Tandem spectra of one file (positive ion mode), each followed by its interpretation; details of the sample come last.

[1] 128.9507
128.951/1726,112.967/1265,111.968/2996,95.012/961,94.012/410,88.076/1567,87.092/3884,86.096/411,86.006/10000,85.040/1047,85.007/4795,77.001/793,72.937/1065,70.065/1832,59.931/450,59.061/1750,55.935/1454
Likely inorganic or metal-containing ion. This scan alone may not settle the call. tR 13.9 min.

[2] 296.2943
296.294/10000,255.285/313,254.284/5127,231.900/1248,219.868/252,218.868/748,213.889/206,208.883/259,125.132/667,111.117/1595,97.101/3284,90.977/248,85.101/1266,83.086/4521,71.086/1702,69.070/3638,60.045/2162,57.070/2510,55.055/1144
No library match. No formula scored well. Neutral losses: C2H2O to 254.284. tR 13.9 min.

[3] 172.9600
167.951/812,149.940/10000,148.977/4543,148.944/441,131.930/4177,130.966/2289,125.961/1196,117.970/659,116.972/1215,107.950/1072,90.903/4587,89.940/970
Likely inorganic or metal-containing ion. tR 14.0 min.

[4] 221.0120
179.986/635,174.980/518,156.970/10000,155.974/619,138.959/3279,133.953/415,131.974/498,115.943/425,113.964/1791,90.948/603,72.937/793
Likely inorganic or metal-containing ion. tR 14.0 min.

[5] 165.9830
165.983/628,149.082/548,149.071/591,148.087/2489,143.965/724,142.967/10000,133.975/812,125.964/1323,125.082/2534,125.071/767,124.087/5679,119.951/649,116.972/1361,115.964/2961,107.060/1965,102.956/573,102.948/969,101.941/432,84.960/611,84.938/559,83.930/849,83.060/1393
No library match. No formula scored well. tR 14.0 min.

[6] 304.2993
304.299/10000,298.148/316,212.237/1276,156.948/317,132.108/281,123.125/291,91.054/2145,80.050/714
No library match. No formula scored well. tR 13.9 min.

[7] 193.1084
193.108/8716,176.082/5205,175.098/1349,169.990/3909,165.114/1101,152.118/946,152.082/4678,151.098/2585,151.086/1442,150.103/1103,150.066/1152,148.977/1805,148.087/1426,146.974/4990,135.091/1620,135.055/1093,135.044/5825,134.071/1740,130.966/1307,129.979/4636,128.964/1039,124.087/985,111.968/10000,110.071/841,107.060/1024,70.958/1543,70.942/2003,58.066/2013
Tentative composition C9H13N4O+. The call may need more than this one scan. tR 13.9 min.

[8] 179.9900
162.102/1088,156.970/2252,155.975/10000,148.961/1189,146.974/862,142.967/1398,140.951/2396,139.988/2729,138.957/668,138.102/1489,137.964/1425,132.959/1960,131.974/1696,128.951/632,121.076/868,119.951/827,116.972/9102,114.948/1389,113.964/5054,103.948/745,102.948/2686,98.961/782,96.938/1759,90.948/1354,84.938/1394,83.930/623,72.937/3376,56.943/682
Likely inorganic or metal-containing ion. tR 13.9 min.

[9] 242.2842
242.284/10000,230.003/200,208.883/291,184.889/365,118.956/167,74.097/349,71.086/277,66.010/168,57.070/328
Ion formula C16H36N+; adduct and structure open. tR 13.9 min.

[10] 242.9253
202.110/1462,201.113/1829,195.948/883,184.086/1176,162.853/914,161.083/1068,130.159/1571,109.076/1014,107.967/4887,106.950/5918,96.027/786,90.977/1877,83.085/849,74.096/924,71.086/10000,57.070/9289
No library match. No formula scored well. tR 13.9 min.

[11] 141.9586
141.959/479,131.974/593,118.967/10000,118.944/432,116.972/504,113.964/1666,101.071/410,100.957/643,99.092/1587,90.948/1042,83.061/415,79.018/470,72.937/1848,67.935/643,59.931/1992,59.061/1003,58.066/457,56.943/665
Likely inorganic or metal-containing ion. tR 13.9 min.

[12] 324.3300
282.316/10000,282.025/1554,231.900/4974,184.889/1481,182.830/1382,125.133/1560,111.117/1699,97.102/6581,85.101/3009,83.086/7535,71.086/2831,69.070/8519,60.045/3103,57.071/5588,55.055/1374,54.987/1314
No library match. No formula scored well. tR 13.9 min.

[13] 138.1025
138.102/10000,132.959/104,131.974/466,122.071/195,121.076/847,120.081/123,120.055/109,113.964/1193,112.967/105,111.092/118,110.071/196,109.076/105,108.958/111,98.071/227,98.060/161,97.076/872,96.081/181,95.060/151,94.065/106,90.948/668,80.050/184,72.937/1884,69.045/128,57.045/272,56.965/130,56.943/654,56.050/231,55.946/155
Ion formula C7H12N3+; adduct and structure open. tR 13.9 min.

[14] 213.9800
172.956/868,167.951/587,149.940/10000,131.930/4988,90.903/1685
Likely inorganic or metal-containing ion. tR 14.0 min.

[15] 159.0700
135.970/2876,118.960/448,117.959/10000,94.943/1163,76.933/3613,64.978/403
Likely inorganic or metal-containing ion. tR 13.9 min.

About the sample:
Mass spectrometer: Q Exactive
Study design: Serum from mice infected with LCMV was profiled by untargeted LC-MS/MS using an extraction protocol with a No Phree kit.
This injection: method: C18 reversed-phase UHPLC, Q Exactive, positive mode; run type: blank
Title: Lab Serum Samples - No Phree Kit 020520
MassIVE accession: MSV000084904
